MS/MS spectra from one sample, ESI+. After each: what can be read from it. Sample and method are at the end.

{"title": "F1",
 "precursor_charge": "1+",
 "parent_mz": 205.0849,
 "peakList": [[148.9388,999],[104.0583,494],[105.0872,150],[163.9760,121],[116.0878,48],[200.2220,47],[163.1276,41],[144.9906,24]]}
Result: Ion formula probably C12H13O3+. A better scan would help confirm this. Some main peaks are unassigned, so the spectrum may be mixed. Retention 32.5 min.

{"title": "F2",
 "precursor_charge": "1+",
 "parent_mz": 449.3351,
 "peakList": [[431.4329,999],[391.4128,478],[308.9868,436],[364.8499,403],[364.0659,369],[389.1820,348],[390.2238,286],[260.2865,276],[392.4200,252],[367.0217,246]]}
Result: Ion formula probably C26H45N2O4+. A better scan would help confirm this. Some main peaks are unassigned, so the spectrum may be mixed. Retention 32.6 min.

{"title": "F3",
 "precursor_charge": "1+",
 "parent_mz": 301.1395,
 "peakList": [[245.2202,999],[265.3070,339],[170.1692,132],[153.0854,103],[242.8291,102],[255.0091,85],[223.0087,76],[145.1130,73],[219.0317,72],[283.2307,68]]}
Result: Ion formula probably C16H22NaO4+. A better scan would help confirm this. Retention 32.6 min.

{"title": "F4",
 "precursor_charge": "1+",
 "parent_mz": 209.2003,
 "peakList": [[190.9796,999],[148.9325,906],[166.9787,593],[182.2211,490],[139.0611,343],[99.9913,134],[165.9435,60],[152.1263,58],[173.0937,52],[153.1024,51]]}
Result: No formula scored well. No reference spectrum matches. Retention 32.9 min.

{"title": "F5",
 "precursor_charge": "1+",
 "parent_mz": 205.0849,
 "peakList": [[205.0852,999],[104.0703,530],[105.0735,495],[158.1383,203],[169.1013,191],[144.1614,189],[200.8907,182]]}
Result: Ion formula probably C12H13O3+. A better scan would help confirm this. Retention 33.3 min.

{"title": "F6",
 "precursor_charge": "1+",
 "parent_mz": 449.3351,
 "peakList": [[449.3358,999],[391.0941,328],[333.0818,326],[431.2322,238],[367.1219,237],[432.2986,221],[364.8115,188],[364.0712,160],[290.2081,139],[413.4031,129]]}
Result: Ion formula probably C26H45N2O4+. A better scan would help confirm this. Some main peaks are unassigned, so the spectrum may be mixed. Retention 33.4 min.

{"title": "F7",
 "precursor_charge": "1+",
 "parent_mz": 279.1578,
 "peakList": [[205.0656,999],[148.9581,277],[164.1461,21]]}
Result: Composition C16H23O4+; not identified further. A better scan would help confirm this. Some main peaks are unassigned, so the spectrum may be mixed. Retention 33.7 min.

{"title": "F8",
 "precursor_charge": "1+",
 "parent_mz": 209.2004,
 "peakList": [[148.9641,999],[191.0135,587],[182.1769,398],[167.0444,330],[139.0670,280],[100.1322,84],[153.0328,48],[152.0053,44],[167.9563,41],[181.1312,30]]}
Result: Reads as siloxane background ion. A better scan would help confirm this. Estimated probability 0.83. Retention 33.8 min.

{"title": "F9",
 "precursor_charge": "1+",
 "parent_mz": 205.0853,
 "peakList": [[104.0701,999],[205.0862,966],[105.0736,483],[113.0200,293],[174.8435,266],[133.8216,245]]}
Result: Ion formula probably C12H13O3+. A better scan would help confirm this. Retention 33.8 min.

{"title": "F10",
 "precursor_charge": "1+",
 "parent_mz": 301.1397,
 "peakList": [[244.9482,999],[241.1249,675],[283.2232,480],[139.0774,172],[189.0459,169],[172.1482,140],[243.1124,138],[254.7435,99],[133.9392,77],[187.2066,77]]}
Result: Ion formula probably C16H22NaO4+. A better scan would help confirm this. Retention 33.9 min.

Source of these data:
Organism: Homo sapiens
Instrument: LTQ Velos ETD
Preparation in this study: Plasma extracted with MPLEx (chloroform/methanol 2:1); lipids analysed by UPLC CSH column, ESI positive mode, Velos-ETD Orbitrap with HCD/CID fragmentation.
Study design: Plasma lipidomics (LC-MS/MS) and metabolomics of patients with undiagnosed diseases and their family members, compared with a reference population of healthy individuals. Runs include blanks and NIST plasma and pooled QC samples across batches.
Method: LC-MS/MS lipidomics, positive mode
Clinical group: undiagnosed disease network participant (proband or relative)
Material: blood plasma
Dataset: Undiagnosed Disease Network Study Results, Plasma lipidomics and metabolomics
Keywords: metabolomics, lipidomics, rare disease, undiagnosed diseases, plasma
